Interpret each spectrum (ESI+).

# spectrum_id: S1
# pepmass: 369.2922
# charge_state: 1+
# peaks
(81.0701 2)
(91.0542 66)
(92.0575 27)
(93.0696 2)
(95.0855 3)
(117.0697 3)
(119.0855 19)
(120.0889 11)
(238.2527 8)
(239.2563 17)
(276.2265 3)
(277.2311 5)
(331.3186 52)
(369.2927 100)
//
Low-mass fragments fit 119.0855 C9H11+, 91.0542 C7H7+. Often a marker: 91.0542 (benzyl or tropylium); isomers are possible. Retention 631 s.

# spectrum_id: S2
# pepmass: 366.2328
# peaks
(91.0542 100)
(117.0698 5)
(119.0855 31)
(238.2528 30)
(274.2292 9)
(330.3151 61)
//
Low-mass fragments fit 119.0855 C9H11+, 91.0542 C7H7+. Often a marker: 91.0542 (benzyl or tropylium); isomers are possible. Retention 631 s.

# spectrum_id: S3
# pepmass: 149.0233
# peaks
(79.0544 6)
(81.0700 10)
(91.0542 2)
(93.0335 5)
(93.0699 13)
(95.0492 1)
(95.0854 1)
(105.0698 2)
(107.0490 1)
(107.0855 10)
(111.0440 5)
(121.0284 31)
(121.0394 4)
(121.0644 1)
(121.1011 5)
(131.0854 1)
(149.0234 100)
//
Composition C8H5O3+; not identified further. Retention 632 s.

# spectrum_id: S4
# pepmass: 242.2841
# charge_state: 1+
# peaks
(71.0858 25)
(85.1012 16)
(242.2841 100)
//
Composition C16H36N+; not identified further. Retention 632 s.
Peak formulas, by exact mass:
  242.2841: C16H36N+ precursor
  85.1012: C6H13+
  71.0858: C5H11+

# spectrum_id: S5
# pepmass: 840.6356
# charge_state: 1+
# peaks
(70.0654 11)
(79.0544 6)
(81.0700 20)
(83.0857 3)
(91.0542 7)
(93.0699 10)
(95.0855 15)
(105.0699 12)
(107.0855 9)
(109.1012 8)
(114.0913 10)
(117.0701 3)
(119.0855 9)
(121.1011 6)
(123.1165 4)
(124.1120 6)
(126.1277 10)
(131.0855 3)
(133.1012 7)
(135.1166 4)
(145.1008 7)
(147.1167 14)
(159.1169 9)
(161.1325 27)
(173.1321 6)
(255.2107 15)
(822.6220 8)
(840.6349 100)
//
Low-mass fragments fit 173.1321 C13H17+, 161.1325 C12H17+, 159.1169 C12H15+, 147.1167 C11H15+, 145.1008 C11H13+, 135.1166 C10H15+, 133.1012 C10H13+, 131.0855 C10H11+, 126.1277 C8H16N+, 124.1120 C8H14N+, 123.1165 C9H15+, 121.1011 C9H13+, 119.0855 C9H11+, 117.0701 C9H9+, 114.0913 C6H12NO+, 109.1012 C8H13+, 107.0855 C8H11+, 105.0699 C8H9+, 95.0855 C7H11+, 93.0699 C7H9+, 91.0542 C7H7+, 83.0857 C6H11+, 81.0700 C6H9+, 79.0544 C6H7+, 70.0654 C4H8N+. Often a marker: 91.0542 (benzyl or tropylium), 70.0654 (proline immonium); isomers are possible. Retention 633 s.

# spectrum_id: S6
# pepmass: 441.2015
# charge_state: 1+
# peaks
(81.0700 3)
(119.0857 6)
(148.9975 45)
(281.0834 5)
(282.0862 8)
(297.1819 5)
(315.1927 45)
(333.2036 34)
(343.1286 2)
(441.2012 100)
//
Low-mass fragments fit 119.0857 C9H11+, 81.0700 C6H9+. Retention 637 s.

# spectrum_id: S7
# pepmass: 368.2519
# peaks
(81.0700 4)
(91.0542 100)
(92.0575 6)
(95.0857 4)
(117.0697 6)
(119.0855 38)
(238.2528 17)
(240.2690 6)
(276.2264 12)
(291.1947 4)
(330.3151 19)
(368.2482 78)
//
Low-mass fragments fit 119.0855 C9H11+, 117.0697 C9H9+, 91.0542 C7H7+. Often a marker: 91.0542 (benzyl or tropylium); isomers are possible. Retention 640 s.

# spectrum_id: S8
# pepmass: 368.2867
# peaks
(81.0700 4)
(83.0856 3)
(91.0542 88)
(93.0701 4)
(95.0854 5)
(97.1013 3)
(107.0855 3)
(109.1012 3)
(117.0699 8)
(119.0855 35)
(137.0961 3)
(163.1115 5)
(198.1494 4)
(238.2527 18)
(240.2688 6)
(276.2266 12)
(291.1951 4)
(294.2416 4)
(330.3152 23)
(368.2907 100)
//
Low-mass fragments fit 119.0855 C9H11+, 117.0699 C9H9+, 95.0854 C7H11+, 91.0542 C7H7+. Often a marker: 91.0542 (benzyl or tropylium); isomers are possible. Retention 640 s.

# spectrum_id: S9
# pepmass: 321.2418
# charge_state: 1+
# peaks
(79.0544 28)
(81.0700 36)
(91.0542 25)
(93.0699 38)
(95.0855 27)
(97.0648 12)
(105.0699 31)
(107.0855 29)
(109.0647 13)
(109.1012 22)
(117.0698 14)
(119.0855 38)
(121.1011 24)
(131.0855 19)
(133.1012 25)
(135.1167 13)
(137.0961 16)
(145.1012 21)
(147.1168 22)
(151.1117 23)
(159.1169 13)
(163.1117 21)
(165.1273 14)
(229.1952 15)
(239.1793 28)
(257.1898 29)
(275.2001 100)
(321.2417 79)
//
Tentatively the lipid FA 18:4;O ethyl ester (C20H32O3, [M+H]+). Retention 642 s.
Peak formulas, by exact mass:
  321.2417: C20H33O3+ precursor
  275.2001: C18H27O2+ (loss of C2H6O)
  257.1898: C18H25O+ (loss of C2H8O2)
  239.1793: C18H23+ (loss of C2H10O3)
  229.1952: C17H25+ (loss of C3H8O3)
  165.1273: C11H17O+
  163.1117: C11H15O+
  159.1169: C12H15+
  151.1117: C10H15O+
  147.1168: C11H15+
  145.1012: C11H13+
  137.0961: C9H13O+
  135.1167: C10H15+
  133.1012: C10H13+
  131.0855: C10H11+
  121.1011: C9H13+
  119.0855: C9H11+
  117.0698: C9H9+
  109.1012: C8H13+
  109.0647: C7H9O+
  107.0855: C8H11+
  105.0699: C8H9+
  97.0648: C6H9O+
  95.0855: C7H11+
  93.0699: C7H9+
  91.0542: C7H7+
  81.0700: C6H9+
  79.0544: C6H7+

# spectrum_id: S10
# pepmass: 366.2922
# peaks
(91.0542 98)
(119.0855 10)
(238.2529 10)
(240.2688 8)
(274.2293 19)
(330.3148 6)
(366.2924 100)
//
C23H41ClN+; most likely C23H41ClN as [M]+. No structure assigned. Retention 642 s.
Candidates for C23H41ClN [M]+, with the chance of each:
  CCCCCCCCCCCCCC(Cl)[N+](C)(C)Cc1ccccc1 (in silico): 11%
  CCCCCCCCCCCCC(Cl)C[N+](C)(C)Cc1ccccc1 (in silico): 4%
  not listed: 85%
Peak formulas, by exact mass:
  366.2924: C23H41ClN+ precursor
  330.3148: C23H40N+ (loss of HCl)
  274.2293: C16H33ClN+ (loss of C7H8)
  240.2688: C16H34N+
  238.2529: C16H32N+
  119.0855: C9H11+
  91.0542: C7H7+

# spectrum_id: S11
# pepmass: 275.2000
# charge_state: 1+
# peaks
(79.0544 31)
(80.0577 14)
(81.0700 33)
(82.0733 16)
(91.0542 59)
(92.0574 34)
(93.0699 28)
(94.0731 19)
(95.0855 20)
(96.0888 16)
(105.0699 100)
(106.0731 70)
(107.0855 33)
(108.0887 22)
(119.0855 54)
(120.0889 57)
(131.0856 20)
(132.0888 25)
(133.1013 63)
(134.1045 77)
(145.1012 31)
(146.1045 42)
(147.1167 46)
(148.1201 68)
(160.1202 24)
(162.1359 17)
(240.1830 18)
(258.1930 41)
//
Composition C18H27O2+; not identified further. May be an in-source fragment. Some main peaks are unassigned, so the spectrum may be mixed. Retention 642 s.

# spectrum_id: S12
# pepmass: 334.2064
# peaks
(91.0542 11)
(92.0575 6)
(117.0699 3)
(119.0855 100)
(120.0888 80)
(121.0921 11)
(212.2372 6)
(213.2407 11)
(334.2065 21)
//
C18H30NaO4+; most likely C18H30O4 as [M+Na]+. No structure assigned. What was isolated is the M+1 isotope of that ion. Retention 643 s.

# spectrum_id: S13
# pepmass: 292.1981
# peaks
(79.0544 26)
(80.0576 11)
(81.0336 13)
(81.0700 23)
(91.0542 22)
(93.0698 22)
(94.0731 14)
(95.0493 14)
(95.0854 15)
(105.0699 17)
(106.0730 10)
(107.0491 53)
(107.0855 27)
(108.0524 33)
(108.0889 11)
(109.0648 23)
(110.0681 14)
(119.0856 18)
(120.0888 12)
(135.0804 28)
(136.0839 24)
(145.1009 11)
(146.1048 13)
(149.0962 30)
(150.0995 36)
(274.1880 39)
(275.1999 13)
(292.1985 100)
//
Composition C18H27O3+; not identified further. What was isolated is the M+1 isotope of that ion. Retention 644 s.

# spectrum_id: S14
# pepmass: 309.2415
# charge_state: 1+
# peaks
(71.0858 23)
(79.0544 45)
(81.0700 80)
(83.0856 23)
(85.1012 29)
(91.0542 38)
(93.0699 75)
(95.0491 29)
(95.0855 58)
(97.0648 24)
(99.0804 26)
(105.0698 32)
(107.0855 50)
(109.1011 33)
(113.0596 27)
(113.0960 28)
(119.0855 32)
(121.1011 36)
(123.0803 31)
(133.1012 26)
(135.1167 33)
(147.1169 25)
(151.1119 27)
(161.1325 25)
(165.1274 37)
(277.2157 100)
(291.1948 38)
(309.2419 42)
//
Probably FA 18:3;O methyl ester, C19H32O3, as [M+H]+. Retention 645 s.
Peak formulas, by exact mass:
  309.2419: C19H33O3+ precursor
  277.2157: C18H29O2+ (loss of CH4O)
  165.1274: C11H17O+
  161.1325: C12H17+
  151.1119: C10H15O+
  147.1169: C11H15+
  135.1167: C10H15+
  133.1012: C10H13+
  123.0803: C8H11O+
  121.1011: C9H13+
  119.0855: C9H11+
  113.0960: C7H13O+
  113.0596: C6H9O2+
  109.1011: C8H13+
  107.0855: C8H11+
  105.0698: C8H9+
  99.0804: C6H11O+
  97.0648: C6H9O+
  95.0855: C7H11+
  95.0491: C6H7O+
  93.0699: C7H9+
  91.0542: C7H7+
  85.1012: C6H13+
  83.0856: C6H11+
  81.0700: C6H9+
  79.0544: C6H7+
  71.0858: C5H11+

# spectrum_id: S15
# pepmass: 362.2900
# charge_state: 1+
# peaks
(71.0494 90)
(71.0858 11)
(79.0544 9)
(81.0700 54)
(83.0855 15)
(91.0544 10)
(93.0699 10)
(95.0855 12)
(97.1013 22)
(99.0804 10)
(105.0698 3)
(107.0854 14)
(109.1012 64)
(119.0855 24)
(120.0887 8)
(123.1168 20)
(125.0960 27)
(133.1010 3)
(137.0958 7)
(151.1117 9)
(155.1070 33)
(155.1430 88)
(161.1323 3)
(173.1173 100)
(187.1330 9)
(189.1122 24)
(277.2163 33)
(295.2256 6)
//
Tentatively the lipid FA 19:1;O3 (C19H36O5, [M+NH4]+). Retention 645 s.
Peak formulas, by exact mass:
  295.2256: C18H31O3+ (loss of CH9NO2)
  277.2163: C18H29O2+ (loss of CH11NO3)
  189.1122: C9H17O4+
  187.1330: C10H19O3+
  173.1173: C9H17O3+
  155.1430: C10H19O+
  155.1070: C9H15O2+
  151.1117: C10H15O+
  137.0958: C9H13O+
  125.0960: C8H13O+
  123.1168: C9H15+
  119.0855: C9H11+
  109.1012: C8H13+
  107.0854: C8H11+
  99.0804: C6H11O+
  97.1013: C7H13+
  95.0855: C7H11+
  93.0699: C7H9+
  91.0544: C7H7+
  83.0855: C6H11+
  81.0700: C6H9+
  79.0544: C6H7+
  71.0858: C5H11+
  71.0494: C4H7O+

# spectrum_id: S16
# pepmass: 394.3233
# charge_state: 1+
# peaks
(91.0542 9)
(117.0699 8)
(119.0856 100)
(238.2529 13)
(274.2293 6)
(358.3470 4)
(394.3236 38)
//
Low-mass fragments fit 119.0856 C9H11+, 117.0699 C9H9+, 91.0542 C7H7+. Retention 646 s.

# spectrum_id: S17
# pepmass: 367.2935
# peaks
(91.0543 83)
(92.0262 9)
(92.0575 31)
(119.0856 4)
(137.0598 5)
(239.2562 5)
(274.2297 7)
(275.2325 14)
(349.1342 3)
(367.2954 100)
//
Ion formula probably C23H41ClN+. What was isolated is the M+1 isotope of that ion. Retention 647 s.

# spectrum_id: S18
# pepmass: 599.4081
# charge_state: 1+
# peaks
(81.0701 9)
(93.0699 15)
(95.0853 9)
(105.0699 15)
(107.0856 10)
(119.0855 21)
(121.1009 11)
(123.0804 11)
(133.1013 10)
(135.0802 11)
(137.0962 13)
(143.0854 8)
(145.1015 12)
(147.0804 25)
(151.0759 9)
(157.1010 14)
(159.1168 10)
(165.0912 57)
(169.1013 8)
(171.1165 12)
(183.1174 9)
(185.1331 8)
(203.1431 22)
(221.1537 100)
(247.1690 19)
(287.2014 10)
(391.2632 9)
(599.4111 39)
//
Ion formula probably C40H55O4+. Retention 647 s.
Peak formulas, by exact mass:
  599.4111: C40H55O4+ precursor
  391.2632: C27H35O2+
  287.2014: C19H27O2+
  247.1690: C16H23O2+
  221.1537: C14H21O2+
  203.1431: C14H19O+
  185.1331: C14H17+
  183.1174: C14H15+
  171.1165: C13H15+
  169.1013: C13H13+
  165.0912: C10H13O2+
  159.1168: C12H15+
  157.1010: C12H13+
  151.0759: C9H11O2+
  147.0804: C10H11O+
  145.1015: C11H13+
  143.0854: C11H11+
  137.0962: C9H13O+
  135.0802: C9H11O+
  133.1013: C10H13+
  123.0804: C8H11O+
  121.1009: C9H13+
  119.0855: C9H11+
  107.0856: C8H11+
  105.0699: C8H9+
  95.0853: C7H11+
  93.0699: C7H9+
  81.0701: C6H9+

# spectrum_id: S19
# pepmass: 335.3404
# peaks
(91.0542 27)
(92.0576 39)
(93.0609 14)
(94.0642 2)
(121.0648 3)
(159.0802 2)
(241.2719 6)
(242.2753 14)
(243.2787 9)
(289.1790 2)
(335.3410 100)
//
Low-mass fragments fit 121.0648 C8H9O+, 91.0542 C7H7+. Often a marker: 91.0542 (benzyl or tropylium); isomers are possible. Retention 648 s.

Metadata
Sample origin: Solanum lycopersicum
Acquired on: Q Exactive
Method: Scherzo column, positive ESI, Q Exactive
Extract: methanol-water (1:1)
Time: 48h
Material: Seedling
Study: Tomato Endophyte Positive Mode
